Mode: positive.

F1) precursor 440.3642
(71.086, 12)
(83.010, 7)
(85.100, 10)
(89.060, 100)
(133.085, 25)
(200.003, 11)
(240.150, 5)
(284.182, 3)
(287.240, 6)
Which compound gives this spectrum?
Tentatively CCCCCCCCCCOCCOCCOCCOCCOCCOCCO or a related isomer (C22H46O7, [M+NH4]+). Likely class: Organooxygen compounds. Confidence 0.51. Elutes at 4.4 min.
Structure candidates for C22H46O7 [M+NH4]+, most likely first: 0.30 CCCCCCCCCCOCCOCCOCCOCCOCCOCCO; 0.70 none of these
Peak assignments: 133.085: C6H13O3+; 89.060: C4H9O2+; 71.086: C5H11+

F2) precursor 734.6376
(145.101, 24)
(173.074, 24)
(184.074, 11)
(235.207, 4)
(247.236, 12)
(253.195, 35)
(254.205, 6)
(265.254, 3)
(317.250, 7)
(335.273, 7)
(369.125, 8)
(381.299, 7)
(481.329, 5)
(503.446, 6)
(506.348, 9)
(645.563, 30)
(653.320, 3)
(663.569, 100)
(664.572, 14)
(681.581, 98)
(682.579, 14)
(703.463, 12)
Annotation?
Tentative composition C45H84NO6+. Confidence 0.55. Elutes at 4.4 min.
Peak assignments: 682.579: C44H76NO4+ (loss of CH8O2); 681.581: C45H77O4+ (loss of 2 H2O + NH3); 663.569: C45H75O3+ (loss of H9NO3); 645.563: C45H73O2+ (loss of H11NO4); 503.446: C33H59O3+; 381.299: C23H41O4+; 335.273: C25H35+; 253.195: C19H25+; 235.207: C16H27O+; 184.074: C12H10NO+; 145.101: C11H13+

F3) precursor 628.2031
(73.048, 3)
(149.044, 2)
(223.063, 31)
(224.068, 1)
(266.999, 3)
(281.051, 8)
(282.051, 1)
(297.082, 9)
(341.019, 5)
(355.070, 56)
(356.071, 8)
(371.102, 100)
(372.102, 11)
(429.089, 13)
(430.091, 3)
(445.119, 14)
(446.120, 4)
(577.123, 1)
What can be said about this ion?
Likely siloxane background ion. Confidence 0.95. Elutes at 4.5 min.

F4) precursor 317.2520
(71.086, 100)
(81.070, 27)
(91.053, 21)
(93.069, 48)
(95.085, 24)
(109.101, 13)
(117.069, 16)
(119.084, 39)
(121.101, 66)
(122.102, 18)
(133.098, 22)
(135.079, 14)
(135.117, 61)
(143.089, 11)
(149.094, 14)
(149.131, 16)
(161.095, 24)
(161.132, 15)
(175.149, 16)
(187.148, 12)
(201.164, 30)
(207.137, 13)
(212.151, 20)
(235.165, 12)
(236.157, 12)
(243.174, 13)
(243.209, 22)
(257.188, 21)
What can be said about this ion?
Tentative composition C21H33O2+. Confidence 0.54. Elutes at 4.6 min.
Peak assignments: 243.209: C18H27+ (loss of C3H6O2); 243.174: C17H23O+ (loss of C4H10O); 207.137: C13H19O2+; 201.164: C15H21+; 187.148: C14H19+; 175.149: C13H19+; 161.132: C12H17+; 161.095: C11H13O+; 149.131: C11H17+; 135.117: C10H15+; 121.101: C9H13+; 119.084: C9H11+; 117.069: C9H9+; 109.101: C8H13+; 95.085: C7H11+; 93.069: C7H9+; 91.053: C7H7+; 81.070: C6H9+; 71.086: C5H11+

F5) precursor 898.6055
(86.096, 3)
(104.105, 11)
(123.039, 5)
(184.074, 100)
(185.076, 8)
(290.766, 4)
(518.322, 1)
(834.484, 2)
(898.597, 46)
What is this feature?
Probably PC 44:10;O, C52H84NO9P, as [M+H]+. Confidence 0.81. Elutes at 4.6 min.
Peak assignments: 898.597: C52H85NO9P+ precursor; 184.074: C5H15NO4P+

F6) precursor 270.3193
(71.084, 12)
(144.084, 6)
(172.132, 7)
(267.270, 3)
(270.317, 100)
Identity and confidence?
Tentative composition C18H40N+. This scan alone may not settle the call. Elutes at 4.7 min.

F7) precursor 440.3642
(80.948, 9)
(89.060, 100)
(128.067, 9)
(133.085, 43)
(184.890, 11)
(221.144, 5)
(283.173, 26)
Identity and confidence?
Ion C22H50NO7+, likely [M+NH4]+ of C22H46O7; structure open. This scan alone may not settle the call. Confidence 0.79. Elutes at 4.7 min.
Structure candidates for C22H46O7 [M+NH4]+, most likely first: 0.39 CCCCCCCCCCOCCOCCOCCOCCOCCOCCO; 0.61 none of these
Peak assignments: 283.173: C12H27O7+; 89.060: C4H9O2+

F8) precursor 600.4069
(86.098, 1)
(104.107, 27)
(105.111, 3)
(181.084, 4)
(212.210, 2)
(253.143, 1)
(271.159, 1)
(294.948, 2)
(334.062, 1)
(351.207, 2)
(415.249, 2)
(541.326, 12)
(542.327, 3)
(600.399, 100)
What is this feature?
Ion C30H60NNaO7P+, likely [M+Na]+ of C30H60NO7P; structure open. Confidence 0.82. Elutes at 4.8 min.
Peak assignments: 600.399: C30H60NNaO7P+ precursor; 541.326: C27H51NaO7P+ (loss of C3H9N); 351.207: C18H33NaO3P+; 181.084: C8H14NaO3+; 104.107: C5H14NO+

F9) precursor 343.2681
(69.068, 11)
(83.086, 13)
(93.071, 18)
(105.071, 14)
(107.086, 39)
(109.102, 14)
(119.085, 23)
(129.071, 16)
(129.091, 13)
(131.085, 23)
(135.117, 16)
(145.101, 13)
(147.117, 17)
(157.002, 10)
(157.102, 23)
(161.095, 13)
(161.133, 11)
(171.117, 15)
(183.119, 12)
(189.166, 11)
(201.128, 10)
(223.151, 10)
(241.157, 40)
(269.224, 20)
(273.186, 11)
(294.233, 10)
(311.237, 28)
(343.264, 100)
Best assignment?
Tentative composition C23H35O2+. This scan alone may not settle the call. Confidence 0.81. Elutes at 4.8 min.
Peak assignments: 343.264: C23H35O2+ precursor; 311.237: C22H31O+ (loss of CH4O); 294.233: C22H30+•; 273.186: C18H25O2+ (loss of C5H10); 201.128: C14H17O+; 171.117: C13H15+; 161.133: C12H17+; 161.095: C11H13O+; 147.117: C11H15+; 145.101: C11H13+; 135.117: C10H15+; 131.085: C10H11+; 129.091: C7H13O2+; 129.071: C10H9+; 119.085: C9H11+; 109.102: C8H13+; 107.086: C8H11+; 93.071: C7H9+; 83.086: C6H11+

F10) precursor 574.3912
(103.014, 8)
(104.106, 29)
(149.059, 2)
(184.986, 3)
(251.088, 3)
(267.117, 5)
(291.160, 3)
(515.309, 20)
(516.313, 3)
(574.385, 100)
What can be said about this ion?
Tentatively the lipid LPC 20:0 (C28H58NO7P, [M+Na]+). Confidence 0.51. Elutes at 4.8 min.
Peak assignments: 574.385: C28H58NNaO7P+ precursor; 515.309: C25H49NaO7P+ (loss of C3H9N); 291.160: C17H23O4+; 149.059: C9H9O2+; 104.106: C5H14NO+

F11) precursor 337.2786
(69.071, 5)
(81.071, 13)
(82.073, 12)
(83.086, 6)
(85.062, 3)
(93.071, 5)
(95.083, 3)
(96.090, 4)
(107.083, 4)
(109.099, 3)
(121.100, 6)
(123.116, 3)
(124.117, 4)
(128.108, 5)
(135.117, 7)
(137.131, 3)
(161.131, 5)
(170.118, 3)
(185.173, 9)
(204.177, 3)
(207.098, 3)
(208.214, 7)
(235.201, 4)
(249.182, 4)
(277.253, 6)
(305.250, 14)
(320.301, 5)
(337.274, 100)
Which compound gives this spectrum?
Tentative composition C21H37O3+. This scan alone may not settle the call. Elutes at 5.0 min.

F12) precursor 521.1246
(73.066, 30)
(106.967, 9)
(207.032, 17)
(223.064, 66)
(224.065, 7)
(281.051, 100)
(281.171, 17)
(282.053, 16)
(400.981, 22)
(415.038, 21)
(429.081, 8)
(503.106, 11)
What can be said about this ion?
Likely siloxane background ion. Confidence 0.95. Elutes at 5.1 min.

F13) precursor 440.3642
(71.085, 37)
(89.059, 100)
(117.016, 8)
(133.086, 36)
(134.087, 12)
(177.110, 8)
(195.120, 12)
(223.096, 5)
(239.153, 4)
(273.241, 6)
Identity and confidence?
Tentatively CCCCCCCCCCOCCOCCOCCOCCOCCOCCO or a related isomer (C22H46O7, [M+NH4]+). Likely class: Organooxygen compounds. Confidence 0.59. Elutes at 5.1 min.
Structure candidates for C22H46O7 [M+NH4]+, most likely first: 0.59 CCCCCCCCCCOCCOCCOCCOCCOCCOCCO; 0.06 CC(C)CCCCCCCOCCOCCOCCOCCOCCOCCO; 0.35 none of these
Peak assignments: 133.086: C6H13O3+; 89.059: C4H9O2+; 71.085: C5H11+

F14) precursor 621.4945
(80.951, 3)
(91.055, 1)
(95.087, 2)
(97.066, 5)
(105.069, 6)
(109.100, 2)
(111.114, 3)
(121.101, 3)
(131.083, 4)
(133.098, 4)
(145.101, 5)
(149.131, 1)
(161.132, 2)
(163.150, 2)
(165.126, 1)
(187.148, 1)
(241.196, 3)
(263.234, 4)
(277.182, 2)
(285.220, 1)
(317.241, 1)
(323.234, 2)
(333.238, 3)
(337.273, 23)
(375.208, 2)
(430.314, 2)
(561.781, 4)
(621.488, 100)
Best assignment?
Low-mass fragments fit 161.132 C12H17+, 145.101 C11H13+, 121.101 C9H13+, 97.066 C6H9O+, 91.055 C7H7+. Formula: undetermined. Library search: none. Elutes at 5.2 min.

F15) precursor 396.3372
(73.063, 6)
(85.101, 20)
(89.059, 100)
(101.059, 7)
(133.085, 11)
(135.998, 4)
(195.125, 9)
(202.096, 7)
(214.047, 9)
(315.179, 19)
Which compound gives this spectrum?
Ion C20H46NO6+, likely [M+NH4]+ of C20H42O6; structure open. Likely class: Organooxygen compounds. Confidence 0.89. Elutes at 5.2 min.
Structure candidates for C20H42O6 [M+NH4]+, most likely first: 0.14 2-[2-[2-[2-(2-decoxyethoxy)ethoxy]ethoxy]ethoxy]ethanol, CCCCCCCCCCOCCOCCOCCOCCOCCO; 0.13 CCCCCCCCC(C)OCCOCCOCCOCCOCCO; 0.04 CCCCCCC(C)CCOCCOCCOCCOCCOCCO; 0.03 CCCCCCCC(CC)OCCOCCOCCOCCOCCO; 0.66 none of these
Peak assignments: 133.085: C6H13O3+; 101.059: C5H9O2+; 89.059: C4H9O2+; 85.101: C6H13+

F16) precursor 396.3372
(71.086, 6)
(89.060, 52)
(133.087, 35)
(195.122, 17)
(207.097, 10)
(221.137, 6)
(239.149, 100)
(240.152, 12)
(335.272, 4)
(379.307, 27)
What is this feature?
Tentatively 2-[2-[2-[2-(2-decoxyethoxy)ethoxy]ethoxy]ethoxy]ethanol, CCCCCCCCCCOCCOCCOCCOCCOCCO or a related isomer (C20H42O6, [M+NH4]+). Likely class: Organooxygen compounds. Confidence 0.52. Elutes at 5.2 min.
Structure candidates for C20H42O6 [M+NH4]+, most likely first: 0.34 2-[2-[2-[2-(2-decoxyethoxy)ethoxy]ethoxy]ethoxy]ethanol, CCCCCCCCCCOCCOCCOCCOCCOCCO; 0.06 CCCCC(C)CCCCOCCOCCOCCOCCOCCO; 0.04 CCCCCC(CCC)COCCOCCOCCOCCOCCO; 0.56 none of these
Peak assignments: 379.307: C20H43O6+ (loss of NH3); 239.149: C10H23O6+; 195.122: C8H19O5+; 89.060: C4H9O2+; 71.086: C5H11+

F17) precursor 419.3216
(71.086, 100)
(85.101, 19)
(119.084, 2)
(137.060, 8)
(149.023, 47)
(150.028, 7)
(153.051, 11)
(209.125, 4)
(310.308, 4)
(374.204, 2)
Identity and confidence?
Low-mass fragments fit 85.101 C6H13+, 71.086 C5H11+. Candidate ion formulas, none certain: C23H47O4S+, score 0.28; C26H43O4+, score 0.22. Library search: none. Elutes at 5.2 min.

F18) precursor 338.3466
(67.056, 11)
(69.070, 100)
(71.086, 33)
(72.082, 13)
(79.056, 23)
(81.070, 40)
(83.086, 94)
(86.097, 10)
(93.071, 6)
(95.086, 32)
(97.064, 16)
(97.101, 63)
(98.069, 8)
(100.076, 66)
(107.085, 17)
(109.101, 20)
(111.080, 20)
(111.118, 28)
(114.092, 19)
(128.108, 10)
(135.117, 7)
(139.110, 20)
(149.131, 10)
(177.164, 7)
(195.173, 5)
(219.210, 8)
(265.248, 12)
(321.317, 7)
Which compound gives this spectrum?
Tentative composition C22H44NO+. Confidence 0.84. Elutes at 5.3 min.
Peak assignments: 321.317: C22H41O+ (loss of NH3); 195.173: C13H23O+; 177.164: C13H21+; 135.117: C10H15+; 128.108: C7H14NO+; 114.092: C6H12NO+; 111.080: C7H11O+; 109.101: C8H13+; 107.085: C8H11+; 100.076: C5H10NO+; 97.101: C7H13+; 97.064: C6H9O+; 95.086: C7H11+; 93.071: C7H9+; 86.097: C5H12N+; 83.086: C6H11+; 81.070: C6H9+; 71.086: C5H11+; 69.070: C5H9+

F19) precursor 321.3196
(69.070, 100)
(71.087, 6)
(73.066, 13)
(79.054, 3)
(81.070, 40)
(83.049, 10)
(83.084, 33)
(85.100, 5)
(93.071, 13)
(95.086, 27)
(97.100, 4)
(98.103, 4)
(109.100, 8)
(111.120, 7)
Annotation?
Tentative composition C22H41O+. Confidence 0.74. Elutes at 5.3 min.
Peak assignments: 95.086: C7H11+; 83.049: C5H7O+; 81.070: C6H9+; 73.066: C4H9O+; 69.070: C5H9+

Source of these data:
Acquired on: 6560 Q-TOF LC/MS
Study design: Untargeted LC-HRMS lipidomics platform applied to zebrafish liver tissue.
This injection: run type: pooled QC
Title: Lipidomics of zebrafish liver tissues
Keywords: lipidomics
Accession: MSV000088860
